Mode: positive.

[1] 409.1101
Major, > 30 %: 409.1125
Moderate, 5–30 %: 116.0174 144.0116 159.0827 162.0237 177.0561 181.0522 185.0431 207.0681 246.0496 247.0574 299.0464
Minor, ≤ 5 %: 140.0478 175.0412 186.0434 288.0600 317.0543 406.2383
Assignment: Composition C17H22NaO10+; not identified further. This scan alone may not settle the call. RT = 3.4 min

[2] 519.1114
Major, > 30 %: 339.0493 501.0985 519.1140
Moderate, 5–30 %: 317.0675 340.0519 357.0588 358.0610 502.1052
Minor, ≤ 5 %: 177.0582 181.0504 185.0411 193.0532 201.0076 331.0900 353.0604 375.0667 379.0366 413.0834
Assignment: Precursor loses C6H10O5 to 357.0588, C6H12O6 to 339.0493. RT = 3.4 min

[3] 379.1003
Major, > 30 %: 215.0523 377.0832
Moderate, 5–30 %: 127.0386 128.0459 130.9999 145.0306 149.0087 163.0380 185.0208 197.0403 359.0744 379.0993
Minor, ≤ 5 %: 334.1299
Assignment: Composition C16H20NaO9+; not identified further. This scan alone may not settle the call. RT = 3.2 min

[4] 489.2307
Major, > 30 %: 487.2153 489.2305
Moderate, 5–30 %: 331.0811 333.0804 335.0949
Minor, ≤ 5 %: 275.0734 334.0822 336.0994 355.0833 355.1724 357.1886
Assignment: Likely formula C21H38O11 ([M+Na]+, ion C21H38NaO11+). RT = 3.9 min

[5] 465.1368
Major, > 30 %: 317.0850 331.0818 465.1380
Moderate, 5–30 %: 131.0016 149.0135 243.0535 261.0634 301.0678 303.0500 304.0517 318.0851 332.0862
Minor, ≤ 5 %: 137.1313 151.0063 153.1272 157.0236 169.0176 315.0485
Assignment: Likely formula C20H26O11 ([M+Na]+, ion C20H26NaO11+). This scan alone may not settle the call. RT = 3.9 min.
Possible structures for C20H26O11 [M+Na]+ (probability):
0.12 O=C(C=Cc1ccccc1)OC1OC(COC2OCC(O)C(O)C2O)C(O)C(O)C1O
0.04 1-O-E-Cinnamoyl-(6-arabinosylglucose), O=C(C=Cc1ccccc1)OC1OC(COC2OC(CO)C(O)C2O)C(O)C(O)C1O
0.84 not listed
Annotated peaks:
153.1272 C10H17O+
317.0850 C11H18NaO9+
331.0818 C17H15O7+
465.1380 precursor

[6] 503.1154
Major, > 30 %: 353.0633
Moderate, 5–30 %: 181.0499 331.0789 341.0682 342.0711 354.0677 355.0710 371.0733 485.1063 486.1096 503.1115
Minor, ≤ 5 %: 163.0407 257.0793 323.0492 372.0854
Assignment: Ion formula probably C22H24NaO12+. RT = 3.6 min.
Annotated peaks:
181.0499 C9H9O4+
331.0789 C15H16NaO7+
342.0711 C16H15NaO7+•
353.0633 C17H14NaO7+
485.1063 C22H22NaO11+ loss of H2O

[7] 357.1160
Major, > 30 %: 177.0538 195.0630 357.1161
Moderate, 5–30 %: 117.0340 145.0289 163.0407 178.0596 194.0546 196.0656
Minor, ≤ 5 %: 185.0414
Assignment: Likely formula C14H22O9 ([M+Na]+, ion C14H22NaO9+). This scan alone may not settle the call. RT = 3.2 min.
Annotated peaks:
117.0340 C8H5O+
145.0289 C9H5O2+
177.0538 C8H10NaO3+
195.0630 C8H12NaO4+
357.1161 precursor

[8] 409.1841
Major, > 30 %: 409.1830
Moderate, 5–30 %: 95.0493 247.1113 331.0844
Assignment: Ion formula probably C19H30NaO8+. This scan alone may not settle the call. RT = 3.6 min

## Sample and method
Source given for the study: food metagenome
Mass spectrometer: maXis
Preparation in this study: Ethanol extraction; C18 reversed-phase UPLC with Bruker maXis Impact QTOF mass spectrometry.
Extract: ethanol
Material: food
Method: C18 RP-UPLC, Bruker maXis Impact QTOF
Data set: ONR - Human Diet - QTOF
Accession: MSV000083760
